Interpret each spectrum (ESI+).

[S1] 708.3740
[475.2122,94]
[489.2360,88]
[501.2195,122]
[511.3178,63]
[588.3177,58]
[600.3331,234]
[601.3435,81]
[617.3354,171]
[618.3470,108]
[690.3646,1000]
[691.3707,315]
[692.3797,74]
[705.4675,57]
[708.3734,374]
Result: Tentative composition C41H50N5O6+. A better scan would help confirm this. Estimated probability 0.79. RT = 9.4 min.
Peak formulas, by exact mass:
489.2360 = C29H33N2O5+
690.3646 = C41H48N5O5+
708.3734 = precursor

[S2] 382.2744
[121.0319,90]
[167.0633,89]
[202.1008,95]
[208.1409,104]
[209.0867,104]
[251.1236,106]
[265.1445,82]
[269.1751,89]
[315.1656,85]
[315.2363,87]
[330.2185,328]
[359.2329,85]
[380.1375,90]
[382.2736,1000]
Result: Tentative composition C20H41NNaO2S+. This ion alone may not settle the call. RT = 6.6 min

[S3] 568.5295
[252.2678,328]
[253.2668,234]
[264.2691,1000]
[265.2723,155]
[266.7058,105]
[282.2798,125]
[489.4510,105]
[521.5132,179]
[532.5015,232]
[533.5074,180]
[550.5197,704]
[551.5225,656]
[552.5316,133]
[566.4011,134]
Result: Likely the lipid Cer 35:1;O3 (C35H69NO4, [M+H]+). Estimated probability 0.75. RT = 7.6 min.
Peak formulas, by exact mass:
252.2678 = C17H34N+
264.2691 = C18H34N+
282.2798 = C18H36NO+
550.5197 = C35H68NO3+

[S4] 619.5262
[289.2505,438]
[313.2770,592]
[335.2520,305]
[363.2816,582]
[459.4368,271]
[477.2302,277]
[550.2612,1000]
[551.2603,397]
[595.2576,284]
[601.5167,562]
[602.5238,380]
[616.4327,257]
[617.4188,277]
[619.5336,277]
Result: Tentative composition C39H71O5+. A better scan would help confirm this. Some main peaks are unassigned, so the spectrum may be mixed. RT = 9.3 min

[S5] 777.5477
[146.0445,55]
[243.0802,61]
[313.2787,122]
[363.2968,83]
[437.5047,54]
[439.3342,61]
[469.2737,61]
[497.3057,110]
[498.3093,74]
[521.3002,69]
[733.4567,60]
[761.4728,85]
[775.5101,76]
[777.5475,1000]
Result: Tentative composition C45H78O8P+. This ion alone may not settle the call. RT = 9.2 min

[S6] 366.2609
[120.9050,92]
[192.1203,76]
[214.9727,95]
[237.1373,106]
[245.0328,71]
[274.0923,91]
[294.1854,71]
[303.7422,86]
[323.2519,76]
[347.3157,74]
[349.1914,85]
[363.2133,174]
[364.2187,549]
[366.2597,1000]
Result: Tentative composition C19H37NNaO4+. This ion alone may not settle the call. RT = 6.3 min

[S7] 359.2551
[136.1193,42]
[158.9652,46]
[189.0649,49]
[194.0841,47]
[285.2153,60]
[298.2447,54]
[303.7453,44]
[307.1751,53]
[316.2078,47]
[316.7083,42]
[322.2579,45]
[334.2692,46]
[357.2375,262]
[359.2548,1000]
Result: Tentative composition C21H36NaO3+. This ion alone may not settle the call. RT = 7.6 min

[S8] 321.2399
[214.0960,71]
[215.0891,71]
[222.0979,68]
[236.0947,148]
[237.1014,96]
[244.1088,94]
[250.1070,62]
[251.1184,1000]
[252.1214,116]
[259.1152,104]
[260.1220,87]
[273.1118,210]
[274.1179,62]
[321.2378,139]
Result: Tentative composition C20H33O3+. A better scan would help confirm this. Some main peaks are unassigned, so the spectrum may be mixed. RT = 8.4 min

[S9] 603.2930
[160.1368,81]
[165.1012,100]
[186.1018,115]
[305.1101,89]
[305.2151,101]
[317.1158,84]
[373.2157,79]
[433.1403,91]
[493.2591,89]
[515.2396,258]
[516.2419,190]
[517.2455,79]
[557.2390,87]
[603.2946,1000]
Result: Tentative composition C35H40N4NaO4+. This ion alone may not settle the call. Estimated probability 0.68. RT = 7.2 min.
Peak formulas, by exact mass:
305.1101 = C22H13N2+
305.2151 = C13H29N4O4+
557.2390 = C34H34N2NaO4+
603.2946 = precursor

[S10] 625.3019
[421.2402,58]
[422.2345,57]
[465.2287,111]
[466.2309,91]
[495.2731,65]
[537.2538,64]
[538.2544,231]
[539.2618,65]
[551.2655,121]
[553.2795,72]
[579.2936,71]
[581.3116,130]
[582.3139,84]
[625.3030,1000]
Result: C36H41N4O6+; most likely C36H40N4O6 as [M+H]+. No structure assigned. Likely class: Tetrapyrroles and derivatives. Estimated probability 0.89. RT = 6.0 min.
Peak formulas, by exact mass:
422.2345 = C26H32NO4+
537.2538 = C32H33N4O4+
539.2618 = C32H35N4O4+
551.2655 = C33H35N4O4+
553.2795 = C33H37N4O4+
579.2936 = C35H39N4O4+
581.3116 = C35H41N4O4+
625.3030 = precursor

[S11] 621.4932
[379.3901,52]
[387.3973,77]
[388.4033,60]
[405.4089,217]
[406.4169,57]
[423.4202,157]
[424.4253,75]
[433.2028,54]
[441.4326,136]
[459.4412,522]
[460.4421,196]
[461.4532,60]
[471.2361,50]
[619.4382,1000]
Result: C34H69O9+; most likely C34H68O9 as [M+H]+. No structure assigned. Some main peaks are unassigned, so the spectrum may be mixed. RT = 6.7 min

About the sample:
Source: Cyanobacteria
Mass spectrometer: maXis
Study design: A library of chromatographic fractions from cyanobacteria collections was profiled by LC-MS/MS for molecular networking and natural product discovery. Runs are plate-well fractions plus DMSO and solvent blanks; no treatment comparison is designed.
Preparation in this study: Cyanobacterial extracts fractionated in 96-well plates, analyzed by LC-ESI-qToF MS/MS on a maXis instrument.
Method: LC-ESI-qToF MS/MS, maXis
Dataset: Cyanobacteria
